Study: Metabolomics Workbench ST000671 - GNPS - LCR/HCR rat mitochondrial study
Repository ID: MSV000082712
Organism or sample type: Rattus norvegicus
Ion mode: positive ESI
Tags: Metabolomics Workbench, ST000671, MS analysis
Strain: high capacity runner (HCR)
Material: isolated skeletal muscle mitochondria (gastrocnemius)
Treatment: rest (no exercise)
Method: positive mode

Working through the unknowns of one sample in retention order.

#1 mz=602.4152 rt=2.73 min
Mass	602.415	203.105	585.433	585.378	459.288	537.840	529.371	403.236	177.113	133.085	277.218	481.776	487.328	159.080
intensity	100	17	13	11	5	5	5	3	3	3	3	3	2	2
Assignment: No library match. No confident formula.

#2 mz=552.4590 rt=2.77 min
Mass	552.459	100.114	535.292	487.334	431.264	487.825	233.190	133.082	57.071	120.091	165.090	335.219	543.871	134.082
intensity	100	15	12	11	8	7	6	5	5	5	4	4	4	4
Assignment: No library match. No confident formula.

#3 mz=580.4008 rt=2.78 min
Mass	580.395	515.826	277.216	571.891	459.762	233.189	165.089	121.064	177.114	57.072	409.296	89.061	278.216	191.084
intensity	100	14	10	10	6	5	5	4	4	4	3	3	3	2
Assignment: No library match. No confident formula.

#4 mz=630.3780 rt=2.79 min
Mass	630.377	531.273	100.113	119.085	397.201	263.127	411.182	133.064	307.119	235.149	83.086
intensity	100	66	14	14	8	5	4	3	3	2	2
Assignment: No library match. No confident formula. Fragments with one fitting formula: 119.085 C9H11+, 100.113 C6H14N+.

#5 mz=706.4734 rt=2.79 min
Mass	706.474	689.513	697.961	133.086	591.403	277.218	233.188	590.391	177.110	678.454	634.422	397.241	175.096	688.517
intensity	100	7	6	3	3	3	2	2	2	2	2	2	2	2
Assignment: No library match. No confident formula.

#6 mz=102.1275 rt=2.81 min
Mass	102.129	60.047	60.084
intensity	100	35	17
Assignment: Tentative composition C6H16N+.

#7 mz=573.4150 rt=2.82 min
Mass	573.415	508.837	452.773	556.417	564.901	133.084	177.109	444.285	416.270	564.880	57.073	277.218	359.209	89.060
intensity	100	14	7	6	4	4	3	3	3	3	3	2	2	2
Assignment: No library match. No confident formula. Fragments with one fitting formula: 89.060 C4H9O2+.

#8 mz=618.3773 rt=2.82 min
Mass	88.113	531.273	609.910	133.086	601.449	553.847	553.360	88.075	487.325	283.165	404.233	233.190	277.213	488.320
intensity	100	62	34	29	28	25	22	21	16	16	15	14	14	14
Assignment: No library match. No confident formula. Fragments with one fitting formula: 88.113 C5H14N+.
